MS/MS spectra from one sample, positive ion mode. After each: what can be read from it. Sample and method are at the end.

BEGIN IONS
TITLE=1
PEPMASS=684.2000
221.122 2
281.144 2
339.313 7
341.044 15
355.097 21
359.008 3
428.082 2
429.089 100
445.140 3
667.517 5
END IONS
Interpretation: Reads as siloxane background ion. Estimated probability 0.95. Eluted at 21.8 min.

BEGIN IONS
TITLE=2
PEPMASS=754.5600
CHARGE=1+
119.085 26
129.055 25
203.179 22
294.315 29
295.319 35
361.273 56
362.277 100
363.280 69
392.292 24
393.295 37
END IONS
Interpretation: Low-mass fragments fit 129.055 C6H9O3+, 119.085 C9H11+. Eluted at 21.8 min.

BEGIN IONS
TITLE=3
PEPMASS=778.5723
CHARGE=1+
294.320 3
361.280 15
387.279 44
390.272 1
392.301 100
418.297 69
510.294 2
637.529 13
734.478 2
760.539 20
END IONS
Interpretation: Best ion formula, uncertain: C45H81NO7P+. Eluted at 21.8 min.

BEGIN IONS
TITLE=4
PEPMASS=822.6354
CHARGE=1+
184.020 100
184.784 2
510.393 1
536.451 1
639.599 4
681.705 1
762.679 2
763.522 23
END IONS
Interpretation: Best ion formula, uncertain: C48H89NO7P+. A better scan would help confirm this. Much of the strong signal is not assigned to this ion. Eluted at 21.8 min.

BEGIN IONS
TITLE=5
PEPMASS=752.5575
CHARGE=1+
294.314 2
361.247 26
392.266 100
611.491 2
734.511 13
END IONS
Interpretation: Best ion formula, uncertain: C43H79NO7P+. Eluted at 21.9 min.

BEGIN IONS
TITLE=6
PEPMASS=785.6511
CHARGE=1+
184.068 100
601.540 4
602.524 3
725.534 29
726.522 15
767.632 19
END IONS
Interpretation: Ion formula C45H90N2O6P+; adduct and structure open. Eluted at 21.9 min.

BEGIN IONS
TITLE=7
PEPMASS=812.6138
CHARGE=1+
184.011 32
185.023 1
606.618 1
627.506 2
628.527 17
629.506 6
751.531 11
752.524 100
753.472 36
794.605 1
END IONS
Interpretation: Ion formula C46H87NO8P+; adduct and structure open. A better scan would help confirm this. Much of the strong signal is not assigned to this ion. Eluted at 21.9 min.

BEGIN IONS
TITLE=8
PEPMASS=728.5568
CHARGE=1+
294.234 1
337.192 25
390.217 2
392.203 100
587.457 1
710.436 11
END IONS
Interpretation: Ion formula C41H79NO7P+; adduct and structure open. A better scan would help confirm this. Eluted at 22.0 min.

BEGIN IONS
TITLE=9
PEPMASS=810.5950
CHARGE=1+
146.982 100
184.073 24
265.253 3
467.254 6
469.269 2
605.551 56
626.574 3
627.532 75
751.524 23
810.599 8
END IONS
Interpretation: Best ion formula, uncertain: C44H86NNaO8P+. A better scan would help confirm this. Estimated probability 0.88. Eluted at 22.0 min.
Assigned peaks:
- 146.982 = C2H5NaO4P+
- 467.254 = C23H41NaO6P+
- 605.551 = C39H73O4+
- 751.524 = C41H77NaO8P+ (loss of C3H9N)
- 810.599 = precursor

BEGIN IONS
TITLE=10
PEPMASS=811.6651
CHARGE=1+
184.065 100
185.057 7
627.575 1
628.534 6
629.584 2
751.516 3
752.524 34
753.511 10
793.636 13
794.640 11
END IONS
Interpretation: A weak lead: SM 42:3;O2, C47H91N2O6P, [M+H]+. A better scan would help confirm this. Estimated probability 0.56. Eluted at 22.1 min.
Assigned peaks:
- 185.057 = C5H14O5P+
- 793.636 = C47H88NO6P+•
- 794.640 = C47H89NO6P+ (loss of NH3)

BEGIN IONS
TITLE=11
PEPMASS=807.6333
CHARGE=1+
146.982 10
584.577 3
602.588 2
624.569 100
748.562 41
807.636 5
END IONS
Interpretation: A weak lead: SM 40:2;O2, C45H89N2O6P, [M+Na]+. Estimated probability 0.51. Eluted at 22.2 min.
Assigned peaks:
- 146.982 = C2H5NaO4P+
- 748.562 = C42H80NNaO6P+ (loss of C3H9N)
- 807.636 = precursor

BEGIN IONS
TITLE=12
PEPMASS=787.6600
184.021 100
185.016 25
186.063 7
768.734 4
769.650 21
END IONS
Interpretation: Best ion formula, uncertain: C45H90N2O6P+. The selected precursor is its M+2 isotope peak. Eluted at 22.3 min.

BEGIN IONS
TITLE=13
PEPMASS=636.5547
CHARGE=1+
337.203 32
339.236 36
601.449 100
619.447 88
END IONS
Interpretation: Best ion formula, uncertain: C39H74NO5+. A better scan would help confirm this. Much of the strong signal is not assigned to this ion. Eluted at 22.4 min.

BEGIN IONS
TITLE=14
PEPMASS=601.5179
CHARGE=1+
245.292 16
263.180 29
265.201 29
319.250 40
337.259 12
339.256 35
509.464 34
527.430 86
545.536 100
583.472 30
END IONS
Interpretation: Best ion formula, uncertain: C39H69O4+. A better scan would help confirm this. Much of the strong signal is not assigned to this ion. Eluted at 22.4 min.

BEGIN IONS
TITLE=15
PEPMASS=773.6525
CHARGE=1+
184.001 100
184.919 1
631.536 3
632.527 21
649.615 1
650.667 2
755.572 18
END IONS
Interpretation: Likely the lipid SM 39:1;O2 (C44H89N2O6P, [M+H]+). A better scan would help confirm this. Estimated probability 0.80. Eluted at 22.4 min.
Assigned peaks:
- 184.001 = C3H7NO6P+

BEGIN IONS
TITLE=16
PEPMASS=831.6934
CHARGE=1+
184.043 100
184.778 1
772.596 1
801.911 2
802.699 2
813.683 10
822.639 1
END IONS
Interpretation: Best ion formula, uncertain: C47H96N2O7P+. This ion alone may not settle the call. Estimated probability 0.75. Eluted at 22.5 min.
Assigned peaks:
- 813.683 = C47H94N2O6P+ (loss of H2O)

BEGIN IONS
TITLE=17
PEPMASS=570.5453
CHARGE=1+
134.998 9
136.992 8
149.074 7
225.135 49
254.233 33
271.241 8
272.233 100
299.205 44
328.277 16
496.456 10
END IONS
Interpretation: Best ion formula, uncertain: C35H72NO4+. Eluted at 22.6 min.

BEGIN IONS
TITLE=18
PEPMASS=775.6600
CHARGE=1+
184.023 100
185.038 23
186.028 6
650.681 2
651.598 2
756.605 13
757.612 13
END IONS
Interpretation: Best ion formula, uncertain: C44H90N2O6P+. The selected precursor is its M+2 isotope peak. Eluted at 22.6 min.

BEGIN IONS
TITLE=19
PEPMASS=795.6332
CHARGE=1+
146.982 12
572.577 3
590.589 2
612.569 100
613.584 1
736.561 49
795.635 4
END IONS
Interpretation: Ion C44H89N2NaO6P+, likely [M+Na]+ of C44H89N2O6P; structure open. Class: Sphingolipids. Estimated probability 0.76. Eluted at 22.6 min.
Assigned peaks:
- 146.982 = C2H5NaO4P+
- 736.561 = C41H80NNaO6P+ (loss of C3H9N)
- 795.635 = precursor

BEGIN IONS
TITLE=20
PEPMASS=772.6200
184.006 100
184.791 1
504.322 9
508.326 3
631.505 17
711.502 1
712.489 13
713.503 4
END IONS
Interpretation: Best ion formula, uncertain: C44H87NO7P+. Eluted at 22.7 min.

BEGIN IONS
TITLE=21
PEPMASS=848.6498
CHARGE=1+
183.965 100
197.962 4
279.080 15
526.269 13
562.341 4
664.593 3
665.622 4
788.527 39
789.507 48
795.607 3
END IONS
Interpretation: Best ion formula, uncertain: C50H91NO7P+. A better scan would help confirm this. Eluted at 22.7 min.

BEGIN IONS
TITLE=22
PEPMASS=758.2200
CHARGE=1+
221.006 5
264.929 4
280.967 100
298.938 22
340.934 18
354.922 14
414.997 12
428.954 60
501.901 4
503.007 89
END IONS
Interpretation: Reads as siloxane background ion. A better scan would help confirm this. Estimated probability 0.93. Eluted at 22.7 min.

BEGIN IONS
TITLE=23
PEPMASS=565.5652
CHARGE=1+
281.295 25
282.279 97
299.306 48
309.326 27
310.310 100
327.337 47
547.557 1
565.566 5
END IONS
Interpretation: [M+H]+ of C36H72N2O2; probably N-[2-(hexadecanoylamino)ethyl]octadecanamide, CCCCCCCCCCCCCCCCCC(=O)NCCNC(=O)CCCCCCCCCCCCCCC or a near isomer. Class: Fatty Acyls. Estimated probability 0.73. Eluted at 22.8 min.
Chance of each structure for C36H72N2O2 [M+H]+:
- N-[2-(hexadecanoylamino)ethyl]octadecanamide, CCCCCCCCCCCCCCCCCC(=O)NCCNC(=O)CCCCCCCCCCCCCCC 0.73
- not listed 0.27
Assigned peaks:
- 281.295 = C18H37N2+
- 282.279 = C18H36NO+
- 299.306 = C18H39N2O+
- 309.326 = C20H41N2+
- 310.310 = C20H40NO+
- 327.337 = C20H43N2O+
- 565.566 = precursor

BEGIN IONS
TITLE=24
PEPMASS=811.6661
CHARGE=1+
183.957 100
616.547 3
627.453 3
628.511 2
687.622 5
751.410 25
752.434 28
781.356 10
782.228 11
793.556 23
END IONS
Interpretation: Best ion formula, uncertain: C47H92N2O6P+. A better scan would help confirm this. Eluted at 22.8 min.

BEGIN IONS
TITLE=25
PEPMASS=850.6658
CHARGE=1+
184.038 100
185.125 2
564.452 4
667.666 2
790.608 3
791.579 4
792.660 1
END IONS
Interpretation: Ion C50H93NO7P+, likely [M+H]+ of C50H92NO7P; structure open. A better scan would help confirm this. Estimated probability 0.74. Eluted at 22.8 min.
Assigned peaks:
- 184.038 = C4H11NO5P+

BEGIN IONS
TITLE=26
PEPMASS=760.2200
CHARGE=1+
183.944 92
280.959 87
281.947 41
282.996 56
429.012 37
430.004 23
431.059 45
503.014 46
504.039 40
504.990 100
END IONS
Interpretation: Reads as siloxane background ion. A better scan would help confirm this. Estimated probability 0.93. Eluted at 22.9 min.

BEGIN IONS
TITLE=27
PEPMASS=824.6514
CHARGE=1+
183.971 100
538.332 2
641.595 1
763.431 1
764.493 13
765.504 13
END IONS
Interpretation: Best ion formula, uncertain: C48H91NO7P+. A better scan would help confirm this. Much of the strong signal is not assigned to this ion. Eluted at 22.9 min.

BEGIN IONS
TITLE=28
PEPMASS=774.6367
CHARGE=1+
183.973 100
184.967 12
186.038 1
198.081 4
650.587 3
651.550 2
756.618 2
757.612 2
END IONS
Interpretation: Best ion formula, uncertain: C44H89NO7P+. A better scan would help confirm this. Much of the strong signal is not assigned to this ion. Eluted at 22.9 min.

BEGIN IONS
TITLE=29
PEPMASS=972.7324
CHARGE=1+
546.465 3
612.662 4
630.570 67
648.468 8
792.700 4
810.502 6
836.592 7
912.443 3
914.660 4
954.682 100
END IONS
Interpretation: Best ion formula, uncertain: C54H102NO13+. A better scan would help confirm this. Much of the strong signal is not assigned to this ion. Eluted at 22.9 min.

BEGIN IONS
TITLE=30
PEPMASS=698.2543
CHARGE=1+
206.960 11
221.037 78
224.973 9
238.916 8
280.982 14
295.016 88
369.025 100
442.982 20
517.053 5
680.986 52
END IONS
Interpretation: Reads as siloxane background ion. A better scan would help confirm this. Estimated probability 0.93. Eluted at 23.0 min.

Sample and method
Organism or sample type: Homo sapiens
Instrument: LTQ Velos ETD
Run details: method: LC-MS/MS lipidomics positive mode; material: blood plasma; clinical group: undiagnosed disease network participant (proband or relative)
Project: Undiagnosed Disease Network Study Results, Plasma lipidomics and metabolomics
